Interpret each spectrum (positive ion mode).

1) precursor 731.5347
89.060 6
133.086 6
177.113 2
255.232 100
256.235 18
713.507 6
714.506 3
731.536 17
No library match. No confident formula. Fragments with one fitting formula: 133.086 C6H13O3+, 89.060 C4H9O2+. It comes off at 412 s.

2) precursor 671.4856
89.060 5
133.085 6
177.112 3
255.232 100 C16H31O2+
256.235 18
669.480 10
Ion formula probably C36H72KO8+. (p = 0.70). It comes off at 412 s.
Structure candidates for C36H72O8 [M+K]+, most likely first: CCCCCCCCCCCCCC(=O)OCCOCCOCCOCCOCCOCCOCCCCCCCCCC (in silico), p=0.17; something else, p=0.83

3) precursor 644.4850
89.060 4
133.085 4
255.232 100 C16H31O2+
256.235 17
625.452 11
626.456 4
642.479 39
644.486 3
Ion formula probably C34H71KNO7+. Another ion of the same compound would help confirm this. (p = 0.67). It comes off at 413 s.

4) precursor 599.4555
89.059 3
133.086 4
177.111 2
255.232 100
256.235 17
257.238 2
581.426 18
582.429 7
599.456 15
Ion formula probably C31H65O10+. What was isolated is the M+2 isotope of that ion. (p = 0.65). It comes off at 414 s.

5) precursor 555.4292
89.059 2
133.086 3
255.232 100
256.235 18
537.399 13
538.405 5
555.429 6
Ion formula probably C29H61O9+. What was isolated is the M+2 isotope of that ion. (p = 0.62). It comes off at 414 s.

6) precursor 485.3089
81.068 1
199.178 1
251.229 1
255.234 2
257.104 1
257.238 1
275.109 12 C10H20NaO7+
276.109 1
277.108 1
335.264 1
427.220 1
427.303 2
483.326 1
485.308 100 C24H46NaO8+ precursor
C24H46NaO8+; most likely C24H46O8 as [M+Na]+. No structure assigned. This scan alone may not settle the call. (p = 0.84). It comes off at 415 s.
Structure candidates for C24H46O8 [M+Na]+, most likely first: CCCCCCCCCCCCCC(=O)OCCOCCOCCOCCOCC(=O)O (in silico), p=0.17; something else, p=0.83

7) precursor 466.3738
255.231 100 C16H31O2+
256.235 20
449.346 13 C24H49O7+ loss of NH3
450.349 3
466.368 3 C24H52NO7+ precursor
Tentatively CCCCCCCCCCCCCC(=O)OCCOCCOCCOCCOCCO or a related isomer (C24H48O7, [M+NH4]+). Class: Fatty Acyls. (p = 0.67). It comes off at 417 s.
Structure candidates for C24H48O7 [M+NH4]+, most likely first: CCCCCCCCCCCCCC(=O)OCCOCCOCCOCCOCCO, p=0.67; something else, p=0.33

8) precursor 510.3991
89.059 3
142.026 10 C6H6O4+•
255.232 100 C16H31O2+
256.235 17
369.352 5
493.373 12 C26H53O8+ loss of NH3
494.377 3
510.401 10 C26H56NO8+ precursor
Tentatively CCCCCCCCCCCCCC(=O)OCCOCCOCCOCCOCCOCCO or a related isomer (C26H52O8, [M+NH4]+). Class: Fatty Acyls. (p = 0.60). It comes off at 418 s.
Structure candidates for C26H52O8 [M+NH4]+, most likely first: CCCCCCCCCCCCCC(=O)OCCOCCOCCOCCOCCOCCO, p=0.60; something else, p=0.40

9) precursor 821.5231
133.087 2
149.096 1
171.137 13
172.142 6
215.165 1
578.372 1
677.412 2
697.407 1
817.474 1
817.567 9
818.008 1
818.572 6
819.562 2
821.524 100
C40H78NaO15+; most likely C40H78O15 as [M+Na]+. No structure assigned. It comes off at 420 s.

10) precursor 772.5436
133.084 2
171.138 100 C10H19O2+ from *CCOC(=O)CCCCCCC
172.141 12
255.232 3
772.542 40 C38H78NO14+ precursor
Likely CCCCCCCC(=O)OCCOCCOCCOCCOCCOCCOCCOCCOCCOCCOCCOC(=O)CCCCCCC (C38H74O14, [M+NH4]+). Class: Glycerolipids. (p = 0.72). It comes off at 420 s.
Structure candidates for C38H74O14 [M+NH4]+, most likely first: CCCCCCCC(=O)OCCOCCOCCOCCOCCOCCOCCOCCOCCOCCOCCOC(=O)CCCCCCC, p=0.72; CCCCCCCC(=O)OCCOCCOCCOCCOCCOCCOCCOCCOCCOCCOCCOC(=O)C(CC)CCCC, p=0.06; CCCCC(CC)C(=O)OCCOCCOCCOCCOCCOCCOCCOCCOCCOCCOCCOC(=O)C(CC)CCCC, p=0.04; something else, p=0.18

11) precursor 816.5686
157.123 3
171.138 100 C10H19O2+
172.141 11
199.171 6
255.227 2
812.448 3
813.533 2
816.566 45 C40H82NO15+ precursor
C40H82NO15+; most likely C40H78O15 as [M+NH4]+. No structure assigned. Another ion of the same compound would help confirm this. (p = 0.73). It comes off at 421 s.

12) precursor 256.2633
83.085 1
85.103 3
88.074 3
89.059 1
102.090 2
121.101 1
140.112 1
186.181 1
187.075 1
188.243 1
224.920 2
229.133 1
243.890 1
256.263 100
C16H34NO+; most likely C16H33NO as [M+H]+. No structure assigned. It comes off at 422 s.

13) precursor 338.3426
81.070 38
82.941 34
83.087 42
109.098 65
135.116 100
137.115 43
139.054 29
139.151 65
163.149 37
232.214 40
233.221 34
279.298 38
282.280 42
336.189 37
Ion formula C22H44NO+; adduct and structure open. This scan alone may not settle the call. It comes off at 423 s.

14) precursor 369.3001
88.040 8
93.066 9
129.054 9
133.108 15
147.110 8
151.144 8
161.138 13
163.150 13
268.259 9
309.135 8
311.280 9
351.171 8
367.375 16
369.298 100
Ion formula probably C22H41O4+. This scan alone may not settle the call. It comes off at 427 s.

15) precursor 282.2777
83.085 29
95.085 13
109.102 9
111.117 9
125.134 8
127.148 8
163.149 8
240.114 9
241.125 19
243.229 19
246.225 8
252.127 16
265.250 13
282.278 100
Ion formula C18H36NO+; adduct and structure open. This scan alone may not settle the call. It comes off at 431 s.

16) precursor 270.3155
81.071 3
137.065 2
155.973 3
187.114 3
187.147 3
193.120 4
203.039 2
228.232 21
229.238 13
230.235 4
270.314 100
Ion formula probably C18H40N+. It comes off at 436 s.

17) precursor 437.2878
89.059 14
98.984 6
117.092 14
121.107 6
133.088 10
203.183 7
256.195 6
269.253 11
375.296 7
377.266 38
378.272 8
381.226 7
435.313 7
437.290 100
Ion formula probably C25H41O6+. This scan alone may not settle the call. It comes off at 436 s.

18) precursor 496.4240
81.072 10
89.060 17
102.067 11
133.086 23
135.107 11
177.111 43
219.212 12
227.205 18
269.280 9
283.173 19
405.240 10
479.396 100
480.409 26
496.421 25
Ion formula probably C26H58NO7+. This scan alone may not settle the call. It comes off at 437 s.

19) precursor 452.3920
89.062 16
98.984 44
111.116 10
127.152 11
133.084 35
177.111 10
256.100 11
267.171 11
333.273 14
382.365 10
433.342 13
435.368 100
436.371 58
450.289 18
Ion formula probably C24H54NO6+. This scan alone may not settle the call. Much of the strong signal is not assigned to this ion. It comes off at 438 s.

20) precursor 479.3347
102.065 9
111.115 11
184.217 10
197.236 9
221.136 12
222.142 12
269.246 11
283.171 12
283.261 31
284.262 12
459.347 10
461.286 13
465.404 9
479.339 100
Ion formula probably C28H47O6+. This scan alone may not settle the call. It comes off at 438 s.

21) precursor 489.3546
133.084 18
171.138 36 C10H19O2+
175.150 10
209.162 11
283.263 100 C18H35O2+
284.270 24
309.255 27
337.250 17
338.253 12
355.263 47 C24H35O2+ loss of C6H14O3
356.268 10
357.283 11
471.340 18
487.372 15
Ion formula probably C30H49O5+. This scan alone may not settle the call. (p = 0.89). It comes off at 439 s.

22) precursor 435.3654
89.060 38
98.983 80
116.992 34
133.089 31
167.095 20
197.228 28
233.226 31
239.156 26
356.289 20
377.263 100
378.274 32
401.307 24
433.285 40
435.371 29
Ion formula probably C24H51O6+. This scan alone may not settle the call. Much of the strong signal is not assigned to this ion. It comes off at 439 s.

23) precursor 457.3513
89.062 3
95.084 2 C7H11+
105.061 2
162.024 2
175.094 2
255.081 2
283.263 21 C18H35O2+ loss of C8H14O4
284.262 4
307.248 3 C16H35O5+ loss of C10H14O
353.233 3
437.391 3
438.359 4
441.385 3
457.350 100 C26H49O6+ precursor
Ion formula probably C26H49O6+. (p = 0.52). It comes off at 440 s.

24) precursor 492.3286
89.060 10
133.086 9
134.090 4
144.078 3
171.137 13 C10H19O2+
177.114 4
188.102 4
239.242 7
283.172 4
283.262 100 C18H35O2+
284.267 27
285.269 4
355.259 5
356.261 3
Ion formula probably C28H46NO6+. This scan alone may not settle the call. (p = 0.74). It comes off at 440 s.

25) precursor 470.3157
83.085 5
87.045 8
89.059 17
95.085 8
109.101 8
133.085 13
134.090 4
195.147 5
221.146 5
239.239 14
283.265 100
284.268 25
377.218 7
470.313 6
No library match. No confident formula. Fragments with one fitting formula: 109.101 C8H13+, 95.085 C7H11+, 89.059 C4H9O2+. It comes off at 441 s.

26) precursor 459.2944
89.059 17 C4H9O2+
90.063 3
95.084 3
133.086 17 C6H13O3+
155.101 3
171.136 3
177.113 10
221.144 5
239.238 5 C16H31O+
283.263 78 C18H35O2+ loss of C6H8O6
284.272 19
456.286 5
457.351 5
459.294 100 C24H43O8+ precursor
Ion formula probably C24H43O8+. This scan alone may not settle the call. (p = 0.78). It comes off at 444 s.

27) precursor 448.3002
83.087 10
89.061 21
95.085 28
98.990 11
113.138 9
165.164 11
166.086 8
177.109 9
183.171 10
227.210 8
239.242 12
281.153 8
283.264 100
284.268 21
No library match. No confident formula. Fragments with one fitting formula: 165.164 C12H21+, 95.085 C7H11+. It comes off at 444 s.

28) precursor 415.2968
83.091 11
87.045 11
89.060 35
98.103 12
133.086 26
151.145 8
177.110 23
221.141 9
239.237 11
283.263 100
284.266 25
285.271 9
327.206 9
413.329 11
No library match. No confident formula. Fragments with one fitting formula: 133.086 C6H13O3+, 89.060 C4H9O2+, 87.045 C4H7O2+. It comes off at 444 s.

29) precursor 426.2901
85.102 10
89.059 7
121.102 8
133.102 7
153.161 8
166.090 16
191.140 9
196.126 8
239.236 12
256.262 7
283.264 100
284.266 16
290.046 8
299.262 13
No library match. No confident formula. Fragments with one fitting formula: 133.102 C10H13+, 89.059 C4H9O2+. It comes off at 444 s.

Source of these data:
Sample origin: Homo sapiens
Instrument: maXis impact HD
Material: stool (fecal swab)
Extract: 90% ethanol-water
Method: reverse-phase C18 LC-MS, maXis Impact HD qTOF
Data set: American Gut Phase 1 - Metabolomics
Keywords: human, stool, fecal, metabolome
